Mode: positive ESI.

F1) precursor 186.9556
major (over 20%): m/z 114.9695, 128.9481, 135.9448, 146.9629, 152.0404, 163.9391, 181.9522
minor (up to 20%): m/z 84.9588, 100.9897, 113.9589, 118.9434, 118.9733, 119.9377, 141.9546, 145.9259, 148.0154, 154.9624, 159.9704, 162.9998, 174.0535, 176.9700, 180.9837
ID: Reads as inorganic or metal-containing ion. Estimated probability 0.65. tR 1.9 min.

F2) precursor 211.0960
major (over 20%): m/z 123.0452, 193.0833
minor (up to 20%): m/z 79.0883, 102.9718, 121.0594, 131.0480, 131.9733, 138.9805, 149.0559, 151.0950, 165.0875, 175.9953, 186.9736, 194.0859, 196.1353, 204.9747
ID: Best ion formula, uncertain: C11H15O4+. The call may need more than this one scan. tR 2.0 min.

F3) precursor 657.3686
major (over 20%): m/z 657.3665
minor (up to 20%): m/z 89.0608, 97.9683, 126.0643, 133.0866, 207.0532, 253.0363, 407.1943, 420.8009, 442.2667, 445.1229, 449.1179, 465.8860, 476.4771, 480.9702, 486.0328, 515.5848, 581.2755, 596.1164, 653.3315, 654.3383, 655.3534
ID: Best ion formula, uncertain: C28H58NaO15+. Another ion of the same compound would help confirm this. tR 2.0 min.

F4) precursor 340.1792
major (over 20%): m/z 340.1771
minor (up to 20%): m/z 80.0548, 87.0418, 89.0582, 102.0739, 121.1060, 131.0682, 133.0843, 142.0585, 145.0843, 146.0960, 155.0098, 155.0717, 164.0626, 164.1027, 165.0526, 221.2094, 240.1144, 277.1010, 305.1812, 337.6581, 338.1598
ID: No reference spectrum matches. No formula scored well. Fragments with one fitting formula: 146.0960 C10H12N+. tR 2.1 min.

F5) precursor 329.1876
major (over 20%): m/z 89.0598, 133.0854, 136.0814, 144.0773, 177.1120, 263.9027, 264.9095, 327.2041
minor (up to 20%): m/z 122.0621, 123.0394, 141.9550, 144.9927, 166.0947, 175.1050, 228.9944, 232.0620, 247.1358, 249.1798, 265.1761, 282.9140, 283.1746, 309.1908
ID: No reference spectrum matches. No formula scored well. Fragments with one fitting formula: 133.0854 C6H13O3+, 89.0598 C4H9O2+. Often a marker: 133.0854 (polyethylene glycol unit), 89.0598 (polyethylene glycol unit); isomers are possible. tR 2.2 min.

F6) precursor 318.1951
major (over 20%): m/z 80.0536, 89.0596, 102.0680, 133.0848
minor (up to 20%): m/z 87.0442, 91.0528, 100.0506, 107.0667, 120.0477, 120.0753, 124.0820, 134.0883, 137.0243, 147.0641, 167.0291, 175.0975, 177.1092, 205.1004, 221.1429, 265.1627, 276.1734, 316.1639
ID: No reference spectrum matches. No formula scored well. Fragments with one fitting formula: 89.0596 C4H9O2+, 87.0442 C4H7O2+. Often a marker: 89.0596 (polyethylene glycol unit); isomers are possible. tR 2.2 min.

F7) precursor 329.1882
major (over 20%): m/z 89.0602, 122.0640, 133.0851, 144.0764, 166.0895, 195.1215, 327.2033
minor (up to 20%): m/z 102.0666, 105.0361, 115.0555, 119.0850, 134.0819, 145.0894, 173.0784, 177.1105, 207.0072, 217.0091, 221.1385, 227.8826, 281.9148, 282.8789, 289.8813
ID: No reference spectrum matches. No formula scored well. Fragments with one fitting formula: 119.0850 C9H11+. tR 2.2 min.

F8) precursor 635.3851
major (over 20%): m/z 89.0601 [C4H9O2+], 133.0847 [C6H13O3+], 177.1141, 635.3872 [C28H59O15+ (precursor)]
minor (up to 20%): m/z 87.0443 [C4H7O2+], 90.0630, 107.0700 [C4H11O3+], 131.0672, 157.0829, 175.0958 [C8H15O4+], 178.1183, 219.1174, 221.1378 [C10H21O5+], 239.1511, 265.1567 [C19H21O+], 327.2116, 353.2053, 361.0294, 421.5047, 459.2783 [C20H43O11+], 633.3489, 633.8478
ID: [M+H]+ of C28H58O15; best candidate, uncertain: HO-PEG14-OH, OCCOCCOCCOCCOCCOCCOCCOCCOCCOCCOCCOCCOCCOCCO. Class: Organooxygen compounds. Estimated probability 0.64. tR 2.2 min.
Possible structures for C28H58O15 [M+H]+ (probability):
- HO-PEG14-OH, OCCOCCOCCOCCOCCOCCOCCOCCOCCOCCOCCOCCOCCOCCO, p=0.64
- none of these, p=0.36

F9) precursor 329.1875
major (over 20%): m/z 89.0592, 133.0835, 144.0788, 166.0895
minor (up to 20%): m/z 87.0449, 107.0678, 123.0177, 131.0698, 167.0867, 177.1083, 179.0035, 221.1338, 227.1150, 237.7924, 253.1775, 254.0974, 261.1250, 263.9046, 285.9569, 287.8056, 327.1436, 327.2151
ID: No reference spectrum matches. No formula scored well. Fragments with one fitting formula: 131.0698 C6H11O3+, 89.0592 C4H9O2+. Often a marker: 89.0592 (polyethylene glycol unit); isomers are possible. tR 2.2 min.

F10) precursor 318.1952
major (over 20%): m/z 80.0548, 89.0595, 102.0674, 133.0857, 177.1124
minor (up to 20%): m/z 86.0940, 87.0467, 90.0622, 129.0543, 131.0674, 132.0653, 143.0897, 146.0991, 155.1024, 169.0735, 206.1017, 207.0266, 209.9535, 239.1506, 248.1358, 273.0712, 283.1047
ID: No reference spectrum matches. No formula scored well. Fragments with one fitting formula: 89.0595 C4H9O2+. Often a marker: 89.0595 (polyethylene glycol unit); isomers are possible. tR 2.2 min.

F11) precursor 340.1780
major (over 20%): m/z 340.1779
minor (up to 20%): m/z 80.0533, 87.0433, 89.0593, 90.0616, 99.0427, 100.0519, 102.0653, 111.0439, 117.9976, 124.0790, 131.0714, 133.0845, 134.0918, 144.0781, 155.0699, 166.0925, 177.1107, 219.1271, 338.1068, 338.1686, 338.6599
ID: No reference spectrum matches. No formula scored well. Fragments with one fitting formula: 111.0439 C6H7O2+, 102.0653 C3H8N3O+, 89.0593 C4H9O2+, 87.0433 C4H7O2+. Often a marker: 89.0593 (polyethylene glycol unit); isomers are possible. tR 2.2 min.

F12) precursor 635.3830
major (over 20%): m/z 89.0595 [C4H9O2+ from *CCOCCO], 133.0850 [C6H13O3+ from *CCOCCOCCO], 177.1113 [C8H17O4+ from *CCOCCOCCOCCO], 635.3845 [C28H59O15+ (precursor)]
minor (up to 20%): m/z 87.0438 [C4H7O2+], 88.0469, 90.0620, 131.0719, 134.0883, 135.0970, 175.1037, 178.1143, 219.1216 [C10H19O5+], 221.1390, 265.1687, 283.1755, 327.1743, 371.2344, 415.2480, 591.3618, 631.7350, 633.3386
ID: Likely HO-PEG14-OH, OCCOCCOCCOCCOCCOCCOCCOCCOCCOCCOCCOCCOCCOCCO (C28H58O15, [M+H]+). Class: Organooxygen compounds. Estimated probability 0.78. tR 2.2 min.
Possible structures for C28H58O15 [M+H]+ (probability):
- HO-PEG14-OH, OCCOCCOCCOCCOCCOCCOCCOCCOCCOCCOCCOCCOCCOCCO, p=0.78
- none of these, p=0.22

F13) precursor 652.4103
major (over 20%): m/z 89.0589, 133.0848, 177.1102, 635.3812, 636.3866, 652.4128
minor (up to 20%): m/z 87.0443, 103.0382, 134.0872, 175.0966, 221.1356, 265.1671, 309.1888, 353.2133, 397.2394, 415.2475, 441.2742, 504.3011, 525.2896, 591.3605, 637.3970, 649.3723
ID: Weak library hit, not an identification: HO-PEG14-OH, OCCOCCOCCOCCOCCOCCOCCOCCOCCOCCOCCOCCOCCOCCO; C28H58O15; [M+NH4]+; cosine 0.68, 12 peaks. No formula scored well. Losses from the precursor: NH3 to 635.3812. Fragments with one fitting formula: 103.0382 C4H7O3+, 89.0589 C4H9O2+, 87.0443 C4H7O2+. Often a marker: 89.0589 (polyethylene glycol unit); isomers are possible. tR 2.2 min.

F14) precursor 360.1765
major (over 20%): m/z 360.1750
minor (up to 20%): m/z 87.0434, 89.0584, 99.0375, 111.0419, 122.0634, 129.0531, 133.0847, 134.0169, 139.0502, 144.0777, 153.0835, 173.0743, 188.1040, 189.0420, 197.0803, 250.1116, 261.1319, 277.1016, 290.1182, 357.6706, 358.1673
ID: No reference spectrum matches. No formula scored well. Fragments with one fitting formula: 139.0502 C6H7N2O2+, 87.0434 C4H7O2+. tR 2.2 min.

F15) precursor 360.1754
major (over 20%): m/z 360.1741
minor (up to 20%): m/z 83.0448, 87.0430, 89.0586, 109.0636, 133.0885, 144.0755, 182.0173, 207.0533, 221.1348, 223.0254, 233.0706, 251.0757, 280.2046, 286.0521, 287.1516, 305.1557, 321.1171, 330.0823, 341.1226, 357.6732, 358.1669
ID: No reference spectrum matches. No formula scored well. Fragments with one fitting formula: 144.0755 C5H10N3O2+, 87.0430 C4H7O2+. tR 2.2 min.

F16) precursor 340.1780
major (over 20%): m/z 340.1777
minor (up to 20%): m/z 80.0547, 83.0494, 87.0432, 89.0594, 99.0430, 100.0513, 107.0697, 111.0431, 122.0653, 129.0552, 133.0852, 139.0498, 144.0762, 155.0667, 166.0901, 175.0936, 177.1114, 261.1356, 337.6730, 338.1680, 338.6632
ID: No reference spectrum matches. Ranked ion formulas (unconfirmed): C14H30NO6S+ (55% of fragment height). Fragments with one fitting formula: 144.0762 C5H10N3O2+, 139.0498 C6H7N2O2+, 133.0852 C6H13O3+, 107.0697 C4H11O3+, 89.0594 C4H9O2+, 87.0432 C4H7O2+, 83.0494 C5H7O+. Often a marker: 133.0852 (polyethylene glycol unit), 89.0594 (polyethylene glycol unit); isomers are possible. tR 2.3 min.

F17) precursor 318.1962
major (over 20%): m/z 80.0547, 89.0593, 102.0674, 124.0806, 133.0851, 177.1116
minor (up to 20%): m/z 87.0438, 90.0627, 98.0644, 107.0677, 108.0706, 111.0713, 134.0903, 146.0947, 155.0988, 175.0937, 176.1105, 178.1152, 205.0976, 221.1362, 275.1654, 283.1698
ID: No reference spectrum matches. No formula scored well. Fragments with one fitting formula: 89.0593 C4H9O2+, 87.0438 C4H7O2+. Often a marker: 89.0593 (polyethylene glycol unit); isomers are possible. tR 2.3 min.

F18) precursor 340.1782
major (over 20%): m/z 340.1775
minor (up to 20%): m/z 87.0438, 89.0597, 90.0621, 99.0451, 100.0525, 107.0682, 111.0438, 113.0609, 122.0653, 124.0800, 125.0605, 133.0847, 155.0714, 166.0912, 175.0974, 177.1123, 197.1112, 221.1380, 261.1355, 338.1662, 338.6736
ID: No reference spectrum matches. No formula scored well. Fragments with one fitting formula: 111.0438 C6H7O2+, 89.0597 C4H9O2+, 87.0438 C4H7O2+. Often a marker: 89.0597 (polyethylene glycol unit); isomers are possible. tR 2.3 min.

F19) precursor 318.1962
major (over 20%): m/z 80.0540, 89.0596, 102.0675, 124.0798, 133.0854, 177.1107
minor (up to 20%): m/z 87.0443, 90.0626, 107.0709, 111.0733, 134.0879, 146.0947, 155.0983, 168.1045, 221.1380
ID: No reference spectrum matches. No formula scored well. Fragments with one fitting formula: 89.0596 C4H9O2+, 87.0443 C4H7O2+. Often a marker: 89.0596 (polyethylene glycol unit); isomers are possible. tR 2.3 min.

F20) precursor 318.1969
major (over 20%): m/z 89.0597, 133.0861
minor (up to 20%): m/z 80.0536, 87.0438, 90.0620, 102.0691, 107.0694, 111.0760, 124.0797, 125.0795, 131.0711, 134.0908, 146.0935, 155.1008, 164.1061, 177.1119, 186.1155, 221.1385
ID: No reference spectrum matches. No formula scored well. Fragments with one fitting formula: 107.0694 C4H11O3+, 89.0597 C4H9O2+, 87.0438 C4H7O2+. Often a marker: 89.0597 (polyethylene glycol unit); isomers are possible. tR 2.3 min.

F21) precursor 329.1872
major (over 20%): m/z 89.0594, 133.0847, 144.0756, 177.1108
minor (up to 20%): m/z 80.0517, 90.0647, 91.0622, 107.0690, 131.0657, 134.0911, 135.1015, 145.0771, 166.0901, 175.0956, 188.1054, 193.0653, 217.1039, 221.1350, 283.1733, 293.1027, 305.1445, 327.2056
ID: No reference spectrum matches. No formula scored well. Fragments with one fitting formula: 89.0594 C4H9O2+. Often a marker: 89.0594 (polyethylene glycol unit); isomers are possible. tR 2.3 min.

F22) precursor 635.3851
major (over 20%): m/z 89.0597 [C4H9O2+], 133.0854 [C6H13O3+], 177.1108 [C8H17O4+]
minor (up to 20%): m/z 87.0441 [C4H7O2+], 90.0634, 107.0700, 117.0904, 131.0697 [C6H11O3+], 134.0889, 175.0961 [C8H15O4+], 178.1148, 219.1240, 221.1367 [C10H21O5+], 265.1647 [C12H25O6+], 283.1731, 309.1863, 327.1989, 353.2154, 591.3640, 633.3361, 633.8395, 635.3870 [C28H59O15+ (precursor)]
ID: [M+H]+ of C28H58O15; best candidate, uncertain: HO-PEG14-OH, OCCOCCOCCOCCOCCOCCOCCOCCOCCOCCOCCOCCOCCOCCO. Estimated probability 0.68. tR 2.3 min.
Possible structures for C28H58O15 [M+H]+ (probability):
- HO-PEG14-OH, OCCOCCOCCOCCOCCOCCOCCOCCOCCOCCOCCOCCOCCOCCO, p=0.68
- none of these, p=0.32

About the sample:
Organism: Homo sapiens
Instrument: maXis
Treatment: diet with fewer than 10 types of plants
Method: maXis QTOF LC-MS
Study: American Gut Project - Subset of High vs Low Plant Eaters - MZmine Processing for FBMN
